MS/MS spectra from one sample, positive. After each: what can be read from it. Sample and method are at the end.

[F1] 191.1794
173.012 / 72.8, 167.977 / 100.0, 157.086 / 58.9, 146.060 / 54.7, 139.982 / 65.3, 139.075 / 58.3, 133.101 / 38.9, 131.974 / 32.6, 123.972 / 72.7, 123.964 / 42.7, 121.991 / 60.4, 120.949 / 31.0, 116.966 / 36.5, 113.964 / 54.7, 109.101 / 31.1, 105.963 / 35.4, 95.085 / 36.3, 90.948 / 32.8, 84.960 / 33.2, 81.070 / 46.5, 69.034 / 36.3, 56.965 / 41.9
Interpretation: Composition C14H23+; not identified further. A better scan would help confirm this. Some main peaks are unassigned, so the spectrum may be mixed. Retention 0.5 min.

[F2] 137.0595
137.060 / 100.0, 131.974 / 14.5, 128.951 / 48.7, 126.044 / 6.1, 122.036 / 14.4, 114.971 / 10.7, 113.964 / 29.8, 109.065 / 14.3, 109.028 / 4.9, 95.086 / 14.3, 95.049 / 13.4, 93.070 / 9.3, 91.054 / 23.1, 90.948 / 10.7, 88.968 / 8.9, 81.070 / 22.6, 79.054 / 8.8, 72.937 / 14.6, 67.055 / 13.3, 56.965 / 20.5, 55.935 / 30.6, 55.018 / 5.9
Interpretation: Tentative composition C8H9O2+. Retention 0.5 min.

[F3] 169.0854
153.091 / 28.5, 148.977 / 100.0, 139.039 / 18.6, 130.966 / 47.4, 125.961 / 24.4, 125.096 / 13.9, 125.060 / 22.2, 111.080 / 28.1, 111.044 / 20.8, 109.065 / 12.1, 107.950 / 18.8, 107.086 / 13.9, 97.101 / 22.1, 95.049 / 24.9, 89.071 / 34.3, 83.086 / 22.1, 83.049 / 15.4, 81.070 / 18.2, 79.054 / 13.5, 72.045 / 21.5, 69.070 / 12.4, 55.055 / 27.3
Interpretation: Tentative composition C9H13O3+. Estimated probability 0.73. Retention 0.6 min.
Fragment ions: 139.039 = C7H7O3+ (C2H6 lost) | 125.060 = C7H9O2+ (C2H4O lost) | 111.080 = C7H11O+ (C2H2O2 lost) | 111.044 = C6H7O2+ (C3H6O lost) | 109.065 = C7H9O+ (C2H4O2 lost) | 107.086 = C8H11+ (CH2O3 lost) | 97.101 = C7H13+ (C2O3 lost) | 95.049 = C6H7O+ (C3H6O2 lost) | 83.086 = C6H11+ (C3H2O3 lost) | 83.049 = C5H7O+ (C4H6O2 lost) | 81.070 = C6H9+ (C3H4O3 lost) | 79.054 = C6H7+ (C3H6O3 lost) | 69.070 = C5H9+ | 55.055 = C4H7+

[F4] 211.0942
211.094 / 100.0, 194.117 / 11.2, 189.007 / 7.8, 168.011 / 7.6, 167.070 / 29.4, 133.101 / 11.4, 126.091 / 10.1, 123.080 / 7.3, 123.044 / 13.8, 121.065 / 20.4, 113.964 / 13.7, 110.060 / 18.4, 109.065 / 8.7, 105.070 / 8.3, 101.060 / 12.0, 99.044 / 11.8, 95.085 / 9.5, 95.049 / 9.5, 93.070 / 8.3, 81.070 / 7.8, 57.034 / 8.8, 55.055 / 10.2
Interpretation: Composition C9H16NaO4+; not identified further. This ion alone may not settle the call. Estimated probability 0.90. Retention 0.6 min.
Fragment ions: 211.094 = precursor | 123.044 = C7H7O2+ (C2H9NaO2 lost) | 121.065 = C8H9O+ (CH7NaO3 lost) | 109.065 = C7H9O+ | 105.070 = C8H9+ | 101.060 = C5H9O2+ | 99.044 = C5H7O2+ | 95.085 = C7H11+ | 95.049 = C6H7O+ | 93.070 = C7H9+ | 81.070 = C6H9+ | 57.034 = C3H5O+ | 55.055 = C4H7+

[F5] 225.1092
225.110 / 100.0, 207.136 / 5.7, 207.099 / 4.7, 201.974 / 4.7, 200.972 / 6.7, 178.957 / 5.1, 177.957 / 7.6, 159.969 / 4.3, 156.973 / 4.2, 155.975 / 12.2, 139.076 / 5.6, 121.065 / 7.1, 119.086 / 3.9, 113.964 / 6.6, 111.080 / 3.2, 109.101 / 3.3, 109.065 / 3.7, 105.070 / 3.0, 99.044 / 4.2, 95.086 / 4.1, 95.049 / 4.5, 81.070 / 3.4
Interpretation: Tentative composition C10H18NaO4+. A better scan would help confirm this. Estimated probability 0.86. Retention 0.6 min.
Fragment ions: 225.110 = precursor | 207.099 = C10H16NaO3+ (H2O lost) | 139.076 = C8H11O2+ (C2H7NaO2 lost) | 121.065 = C8H9O+ | 119.086 = C9H11+ | 111.080 = C7H11O+ | 109.101 = C8H13+ | 109.065 = C7H9O+ | 105.070 = C8H9+ | 99.044 = C5H7O2+ | 95.086 = C7H11+ | 95.049 = C6H7O+ | 81.070 = C6H9+

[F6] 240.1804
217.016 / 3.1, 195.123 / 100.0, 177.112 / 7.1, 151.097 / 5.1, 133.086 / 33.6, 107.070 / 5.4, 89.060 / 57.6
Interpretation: Likely 3,6,9,12-Tetraoxatetradecan-1-ol, CCOCCOCCOCCOCCO (C10H22O5, [M+NH4]+). Class: Organooxygen compounds. Estimated probability 0.72. Retention 0.6 min.
Ranked candidates for C10H22O5 [M+NH4]+: 72% 3,6,9,12-Tetraoxatetradecan-1-ol, CCOCCOCCOCCOCCO | 28% something else
Fragment ions: 195.123 = C8H19O5+ (C2H7N lost) | 177.112 = C8H17O4+ (C2H9NO lost) | 151.097 = C6H15O4+ (piece *OCCOCCOCCO) | 107.070 = C4H11O3+ (piece *OCCOCCO) | 89.060 = C4H9O2+

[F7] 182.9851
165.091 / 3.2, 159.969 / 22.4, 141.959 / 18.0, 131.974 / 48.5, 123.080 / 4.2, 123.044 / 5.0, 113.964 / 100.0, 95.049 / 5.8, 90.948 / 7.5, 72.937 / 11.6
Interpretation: Likely inorganic or metal-containing ion. Estimated probability 0.80. Retention 0.6 min.

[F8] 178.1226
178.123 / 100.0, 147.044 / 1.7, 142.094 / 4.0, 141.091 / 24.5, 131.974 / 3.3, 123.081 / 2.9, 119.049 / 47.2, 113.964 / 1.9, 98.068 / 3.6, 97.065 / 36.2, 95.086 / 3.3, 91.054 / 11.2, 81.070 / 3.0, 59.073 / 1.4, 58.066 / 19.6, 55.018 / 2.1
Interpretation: [M]+ of C11H16NO; best candidate, uncertain: trimethyl(phenacyl)azanium, C[N+](C)(C)CC(=O)c1ccccc1. Estimated probability 0.69. Retention 0.6 min.
Ranked candidates for C11H16NO [M]+: 69% trimethyl(phenacyl)azanium, C[N+](C)(C)CC(=O)c1ccccc1 | 31% something else
Fragment ions: 178.123 = precursor | 119.049 = C8H7O+ (C3H9N lost) | 97.065 = C6H9O+ (C5H7N lost) | 95.086 = C7H11+ (C4H5NO lost) | 91.054 = C7H7+ (C4H9NO lost) | 81.070 = C6H9+ (C5H7NO lost) | 58.066 = C3H8N+ | 55.018 = C3H3O+

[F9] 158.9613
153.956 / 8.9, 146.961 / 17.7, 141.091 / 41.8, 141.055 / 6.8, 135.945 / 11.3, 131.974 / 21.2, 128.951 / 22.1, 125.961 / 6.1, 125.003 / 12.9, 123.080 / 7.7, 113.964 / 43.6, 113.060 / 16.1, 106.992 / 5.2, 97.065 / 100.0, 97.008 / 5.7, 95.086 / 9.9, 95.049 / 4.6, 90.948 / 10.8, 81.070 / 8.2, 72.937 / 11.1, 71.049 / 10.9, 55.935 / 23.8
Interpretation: Reads as iron adduct ion (FeC3H5NO3+). Estimated probability 0.97. Retention 0.6 min.

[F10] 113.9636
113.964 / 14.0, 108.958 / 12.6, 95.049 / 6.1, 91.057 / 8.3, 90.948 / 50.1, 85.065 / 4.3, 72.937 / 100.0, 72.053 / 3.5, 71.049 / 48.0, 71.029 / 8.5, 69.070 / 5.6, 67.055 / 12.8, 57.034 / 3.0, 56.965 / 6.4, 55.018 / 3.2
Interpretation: No confident match or formula. Retention 0.6 min.

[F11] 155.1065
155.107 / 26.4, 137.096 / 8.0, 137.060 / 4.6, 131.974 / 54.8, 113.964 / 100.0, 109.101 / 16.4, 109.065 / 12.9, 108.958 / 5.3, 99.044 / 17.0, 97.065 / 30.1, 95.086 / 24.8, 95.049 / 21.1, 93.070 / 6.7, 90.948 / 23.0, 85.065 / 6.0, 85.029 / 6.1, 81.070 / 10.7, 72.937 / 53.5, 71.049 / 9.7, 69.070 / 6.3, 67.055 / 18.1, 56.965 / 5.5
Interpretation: C9H15O2+; most likely C9H14O2 as [M+H]+. No structure assigned. Some main peaks are unassigned, so the spectrum may be mixed. Retention 0.6 min.

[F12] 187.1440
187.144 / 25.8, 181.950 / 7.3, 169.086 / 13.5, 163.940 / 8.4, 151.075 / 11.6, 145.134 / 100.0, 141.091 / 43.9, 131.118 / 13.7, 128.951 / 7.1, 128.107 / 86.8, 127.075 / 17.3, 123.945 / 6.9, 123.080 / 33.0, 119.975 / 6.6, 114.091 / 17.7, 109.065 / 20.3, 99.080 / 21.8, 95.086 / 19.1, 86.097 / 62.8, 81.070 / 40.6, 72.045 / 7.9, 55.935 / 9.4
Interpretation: Likely N-(5-acetamidopentyl)acetamide, CC(=O)NCCCCCNC(C)=O (C9H18N2O2, [M+H]+). Class: Carboxylic acids and derivatives. Estimated probability 0.75. Retention 0.6 min.
Ranked candidates for C9H18N2O2 [M+H]+: 75% N-(5-acetamidopentyl)acetamide, CC(=O)NCCCCCNC(C)=O | 25% something else
Fragment ions: 187.144 = precursor | 145.134 = C7H17N2O+ (C2H2O lost) | 141.091 = C8H13O2+ (CH6N2 lost) | 131.118 = C6H15N2O+ (C3H4O lost) | 128.107 = C7H14NO+ (piece *CCCCCNC(C)=O) | 127.075 = C7H11O2+ (C2H8N2 lost) | 114.091 = C6H12NO+ (piece *CCCCNC(C)=O) | 109.065 = C7H9O+ (C2H10N2O lost) | 99.080 = C6H11O+ (C3H8N2O lost) | 95.086 = C7H11+ (C2H8N2O2 lost) | 86.097 = C5H12N+ | 81.070 = C6H9+ | 72.045 = C3H6NO+

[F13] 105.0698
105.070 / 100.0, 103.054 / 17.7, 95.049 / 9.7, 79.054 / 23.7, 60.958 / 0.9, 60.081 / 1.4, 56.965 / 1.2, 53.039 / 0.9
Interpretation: Composition C8H9+; not identified further. Retention 0.6 min.

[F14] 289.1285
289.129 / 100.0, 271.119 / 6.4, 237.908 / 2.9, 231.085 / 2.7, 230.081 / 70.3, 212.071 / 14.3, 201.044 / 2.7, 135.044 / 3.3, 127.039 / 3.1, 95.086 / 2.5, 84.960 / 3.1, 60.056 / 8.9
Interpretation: Tentative composition C14H17N4O3+. Estimated probability 0.63. Retention 0.6 min.
Fragment ions: 289.129 = precursor | 271.119 = C14H15N4O2+ (H2O lost) | 230.081 = C13H12NO3+ (CH5N3 lost) | 212.071 = C13H10NO2+ (CH7N3O lost) | 135.044 = C8H7O2+ | 127.039 = C6H7O3+

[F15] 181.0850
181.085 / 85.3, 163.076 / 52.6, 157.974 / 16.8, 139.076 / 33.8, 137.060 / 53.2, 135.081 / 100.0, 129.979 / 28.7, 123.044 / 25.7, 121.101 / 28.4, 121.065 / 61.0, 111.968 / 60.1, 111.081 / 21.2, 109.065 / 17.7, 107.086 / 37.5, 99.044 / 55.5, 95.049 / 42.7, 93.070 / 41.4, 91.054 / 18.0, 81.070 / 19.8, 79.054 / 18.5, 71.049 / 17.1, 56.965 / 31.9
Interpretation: C10H13O3+; most likely C10H12O3 as [M+H]+. No structure assigned. Estimated probability 0.71. Retention 0.6 min.
Fragment ions: 181.085 = precursor | 163.076 = C10H11O2+ (H2O lost) | 139.076 = C8H11O2+ (C2H2O lost) | 137.060 = C8H9O2+ (C2H4O lost) | 135.081 = C9H11O+ (CH2O2 lost) | 123.044 = C7H7O2+ (C3H6O lost) | 121.065 = C8H9O+ (C2H4O2 lost) | 111.081 = C7H11O+ (C3H2O2 lost) | 109.065 = C7H9O+ (C3H4O2 lost) | 107.086 = C8H11+ (C2H2O3 lost) | 99.044 = C5H7O2+ (C5H6O lost) | 95.049 = C6H7O+ (C4H6O2 lost) | 93.070 = C7H9+ (C3H4O3 lost) | 91.054 = C7H7+ (C3H6O3 lost) | 81.070 = C6H9+ | 79.054 = C6H7+ | 71.049 = C4H7O+

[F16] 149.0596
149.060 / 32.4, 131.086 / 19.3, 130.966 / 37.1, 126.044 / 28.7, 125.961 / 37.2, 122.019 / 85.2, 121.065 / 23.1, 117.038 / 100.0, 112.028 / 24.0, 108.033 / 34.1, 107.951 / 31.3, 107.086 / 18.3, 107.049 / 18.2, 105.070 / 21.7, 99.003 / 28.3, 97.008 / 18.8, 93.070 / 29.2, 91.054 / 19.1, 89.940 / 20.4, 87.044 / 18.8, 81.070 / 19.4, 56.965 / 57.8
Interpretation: Tentative composition C9H9O2+. Some main peaks are unassigned, so the spectrum may be mixed. Retention 0.6 min.

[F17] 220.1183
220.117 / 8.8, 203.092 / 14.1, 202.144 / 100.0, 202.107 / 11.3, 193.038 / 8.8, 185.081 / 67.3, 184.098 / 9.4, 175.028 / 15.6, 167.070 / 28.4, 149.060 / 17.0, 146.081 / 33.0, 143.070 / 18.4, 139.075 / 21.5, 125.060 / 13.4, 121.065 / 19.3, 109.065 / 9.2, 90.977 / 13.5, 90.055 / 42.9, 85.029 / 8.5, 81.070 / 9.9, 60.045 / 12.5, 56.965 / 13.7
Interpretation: C9H18NO5+; most likely C9H17NO5 as [M+H]+. No structure assigned. Estimated probability 0.84. Retention 0.7 min.
Ranked candidates for C9H17NO5 [M+H]+: 14% pantothenic acid, CC(C)(CO)C(O)C(=O)NCCC(=O)O | 86% something else
Fragment ions: 220.117 = precursor | 203.092 = C9H15O5+ (NH3 lost) | 202.107 = C9H16NO4+ (H2O lost) | 185.081 = C9H13O4+ (H2O + NH3 lost) | 184.098 = C9H14NO3+ (2 H2O lost) | 167.070 = C9H11O3+ (2 H2O + NH3 lost) | 149.060 = C9H9O2+ (H9NO3 lost) | 146.081 = C6H12NO3+ (C3H6O2 lost) | 143.070 = C7H11O3+ (C2H7NO2 lost) | 139.075 = C8H11O2+ (CH7NO3 lost) | 125.060 = C7H9O2+ (C2H9NO3 lost) | 121.065 = C8H9O+ (CH9NO4 lost) | 109.065 = C7H9O+ | 90.055 = C3H8NO2+ | 85.029 = C4H5O2+ | 81.070 = C6H9+ | 60.045 = C2H6NO+

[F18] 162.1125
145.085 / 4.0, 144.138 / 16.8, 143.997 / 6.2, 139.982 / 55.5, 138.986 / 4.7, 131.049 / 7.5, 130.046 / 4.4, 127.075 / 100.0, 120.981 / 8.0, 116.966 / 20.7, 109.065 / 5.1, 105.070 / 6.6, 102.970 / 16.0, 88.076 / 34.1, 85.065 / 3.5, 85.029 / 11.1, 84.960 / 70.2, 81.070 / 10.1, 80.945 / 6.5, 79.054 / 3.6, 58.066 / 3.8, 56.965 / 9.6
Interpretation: Composition C7H16NO3+; not identified further. Retention 0.7 min.

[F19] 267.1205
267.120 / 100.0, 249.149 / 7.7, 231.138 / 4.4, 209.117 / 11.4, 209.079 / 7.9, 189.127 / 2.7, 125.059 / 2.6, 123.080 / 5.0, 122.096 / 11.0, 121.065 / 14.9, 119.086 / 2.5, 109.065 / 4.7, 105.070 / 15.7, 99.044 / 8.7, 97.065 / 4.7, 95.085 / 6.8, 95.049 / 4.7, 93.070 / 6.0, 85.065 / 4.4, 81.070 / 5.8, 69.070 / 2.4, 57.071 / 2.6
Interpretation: Tentative composition C12H20NaO5+. A better scan would help confirm this. Estimated probability 0.78. Retention 0.7 min.
Fragment ions: 267.120 = precursor | 209.117 = C12H17O3+ (H3NaO2 lost) | 209.079 = C9H14NaO4+ (C3H6O lost) | 125.059 = C7H9O2+ | 121.065 = C8H9O+ | 119.086 = C9H11+ | 109.065 = C7H9O+ | 105.070 = C8H9+ | 99.044 = C5H7O2+ | 97.065 = C6H9O+ | 95.085 = C7H11+ | 95.049 = C6H7O+ | 93.070 = C7H9+ | 85.065 = C5H9O+ | 81.070 = C6H9+ | 69.070 = C5H9+ | 57.071 = C4H9+

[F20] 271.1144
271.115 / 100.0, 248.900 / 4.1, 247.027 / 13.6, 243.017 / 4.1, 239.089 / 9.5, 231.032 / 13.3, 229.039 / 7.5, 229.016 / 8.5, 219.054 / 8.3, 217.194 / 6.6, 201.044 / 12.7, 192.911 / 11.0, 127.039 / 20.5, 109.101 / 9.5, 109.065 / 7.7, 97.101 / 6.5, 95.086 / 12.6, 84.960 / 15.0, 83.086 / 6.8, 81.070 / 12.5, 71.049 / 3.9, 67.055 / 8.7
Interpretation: C11H20NaO6+; most likely C11H20O6 as [M+Na]+. No structure assigned. Estimated probability 0.87. Retention 0.7 min.
Fragment ions: 271.115 = precursor | 239.089 = C10H16NaO5+ (CH4O lost) | 127.039 = C6H7O3+ | 109.101 = C8H13+ | 109.065 = C7H9O+ | 97.101 = C7H13+ | 95.086 = C7H11+ | 83.086 = C6H11+ | 81.070 = C6H9+ | 71.049 = C4H7O+ | 67.055 = C5H7+

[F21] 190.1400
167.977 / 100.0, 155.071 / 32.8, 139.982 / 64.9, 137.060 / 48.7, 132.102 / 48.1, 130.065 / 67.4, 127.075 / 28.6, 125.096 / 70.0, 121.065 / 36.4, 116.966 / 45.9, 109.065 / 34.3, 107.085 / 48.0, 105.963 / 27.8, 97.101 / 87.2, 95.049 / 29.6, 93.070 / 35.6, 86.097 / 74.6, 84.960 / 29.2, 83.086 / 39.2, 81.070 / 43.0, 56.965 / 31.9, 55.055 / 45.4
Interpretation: No annotation. Retention 0.7 min.

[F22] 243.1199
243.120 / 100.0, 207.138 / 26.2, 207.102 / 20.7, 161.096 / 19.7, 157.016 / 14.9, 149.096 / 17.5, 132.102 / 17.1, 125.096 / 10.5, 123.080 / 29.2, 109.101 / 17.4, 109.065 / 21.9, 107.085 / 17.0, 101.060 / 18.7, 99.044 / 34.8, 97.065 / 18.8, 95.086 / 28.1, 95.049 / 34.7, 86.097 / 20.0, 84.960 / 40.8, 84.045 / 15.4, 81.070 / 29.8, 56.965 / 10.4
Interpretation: By mass alone: 107.085 C8H11+, 101.060 C5H9O2+, 86.097 C5H12N+, 81.070 C6H9+. Often a marker: 86.097 (leucine or isoleucine immonium); isomers are possible. Retention 0.7 min.

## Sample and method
Organism or sample type: Homo sapiens
MS platform: Q Exactive
Clinical group: healthy
Extract: ethanol-water (9:1)
Material: anal region
Method: C18 positive ESI, Q Exactive
Study: Amerindians UrbanizationGradient
